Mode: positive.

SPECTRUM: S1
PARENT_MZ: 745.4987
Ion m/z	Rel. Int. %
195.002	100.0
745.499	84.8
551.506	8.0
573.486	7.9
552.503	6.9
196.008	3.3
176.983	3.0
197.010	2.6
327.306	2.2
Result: C38H75NaO10P+; most likely C38H75O10P as [M+Na]+. No structure assigned. Likely class: Glycerophospholipids. Estimated probability 0.89. Retention time: 566 s.

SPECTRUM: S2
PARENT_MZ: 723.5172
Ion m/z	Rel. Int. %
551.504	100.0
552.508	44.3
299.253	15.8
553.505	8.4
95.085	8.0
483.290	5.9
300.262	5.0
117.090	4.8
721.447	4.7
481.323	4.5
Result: C38H76O10P+; most likely C38H75O10P as [M+H]+. No structure assigned. Likely class: Glycerophospholipids. Estimated probability 0.90. Retention time: 567 s.

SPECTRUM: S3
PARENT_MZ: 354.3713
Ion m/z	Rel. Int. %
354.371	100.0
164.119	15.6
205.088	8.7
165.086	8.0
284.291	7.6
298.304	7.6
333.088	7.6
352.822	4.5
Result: Composition C23H48NO+; not identified further. This scan alone may not settle the call. Retention time: 572 s.

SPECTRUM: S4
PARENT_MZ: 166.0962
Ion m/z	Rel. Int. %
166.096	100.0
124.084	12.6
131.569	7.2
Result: Composition C8H12N3O+; not identified further. This scan alone may not settle the call. Retention time: 585 s.

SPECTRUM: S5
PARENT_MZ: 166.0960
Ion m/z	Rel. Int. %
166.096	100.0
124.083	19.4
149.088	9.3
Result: Composition C8H12N3O+; not identified further. This scan alone may not settle the call. Retention time: 588 s.

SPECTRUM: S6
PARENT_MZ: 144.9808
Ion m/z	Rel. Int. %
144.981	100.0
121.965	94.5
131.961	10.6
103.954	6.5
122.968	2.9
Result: Reads as inorganic or metal-containing ion. Estimated probability 0.80. Retention time: 594 s.

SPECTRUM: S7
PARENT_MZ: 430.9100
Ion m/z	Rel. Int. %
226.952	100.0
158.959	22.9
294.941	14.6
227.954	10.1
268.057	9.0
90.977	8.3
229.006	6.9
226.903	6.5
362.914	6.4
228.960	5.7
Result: Reads as inorganic or metal-containing ion. Estimated probability 0.80. Retention time: 595 s.

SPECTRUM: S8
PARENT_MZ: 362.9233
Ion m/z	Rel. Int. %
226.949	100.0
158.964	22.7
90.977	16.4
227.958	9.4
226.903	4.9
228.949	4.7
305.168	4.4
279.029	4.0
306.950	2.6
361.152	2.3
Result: Reads as inorganic or metal-containing ion. Estimated probability 0.80. Retention time: 595 s.

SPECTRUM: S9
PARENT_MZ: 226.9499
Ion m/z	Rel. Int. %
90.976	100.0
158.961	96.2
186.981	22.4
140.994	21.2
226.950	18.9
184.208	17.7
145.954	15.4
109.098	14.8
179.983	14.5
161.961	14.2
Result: Reads as inorganic or metal-containing ion. Estimated probability 0.80. Retention time: 596 s.

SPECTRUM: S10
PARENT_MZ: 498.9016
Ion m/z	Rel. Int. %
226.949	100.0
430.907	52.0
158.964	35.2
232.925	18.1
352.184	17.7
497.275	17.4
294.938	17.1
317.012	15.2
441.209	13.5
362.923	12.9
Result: Reads as inorganic or metal-containing ion. This scan alone may not settle the call. Estimated probability 0.65. Retention time: 596 s.

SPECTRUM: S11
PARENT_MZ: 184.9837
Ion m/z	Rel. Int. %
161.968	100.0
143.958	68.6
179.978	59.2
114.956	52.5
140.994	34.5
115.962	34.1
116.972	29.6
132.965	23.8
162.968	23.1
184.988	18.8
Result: Reads as inorganic or metal-containing ion. Estimated probability 0.80. Retention time: 597 s.

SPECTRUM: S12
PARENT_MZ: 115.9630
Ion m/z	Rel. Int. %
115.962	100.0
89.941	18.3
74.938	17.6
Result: Reads as inorganic or metal-containing ion. This scan alone may not settle the call. Estimated probability 0.78. Retention time: 597 s.

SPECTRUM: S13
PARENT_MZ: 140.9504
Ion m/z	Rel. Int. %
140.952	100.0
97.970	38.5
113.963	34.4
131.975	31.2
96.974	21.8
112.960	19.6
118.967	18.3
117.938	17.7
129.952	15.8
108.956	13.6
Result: Reads as inorganic or metal-containing ion. This scan alone may not settle the call. Estimated probability 0.74. Retention time: 600 s.

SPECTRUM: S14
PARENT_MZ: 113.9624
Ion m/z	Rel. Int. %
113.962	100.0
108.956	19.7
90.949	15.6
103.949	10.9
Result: Probably not a sample metabolite as such: iron adduct ion, FeC2H4NO+. This scan alone may not settle the call. Estimated probability 0.94. Retention time: 600 s.

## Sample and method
Organism: Staphylococcus aureus
Mass spectrometer: maXis
Clinical group: atopic dermatitis
Extract: ethyl acetate/methanol 50/50, SPE Oasis HLB
Material: bacterial isolate extract
Dataset: Staphylococcus aureus with Solid Phase Extraction
Tags: metabolomics, LC-MS
Accession: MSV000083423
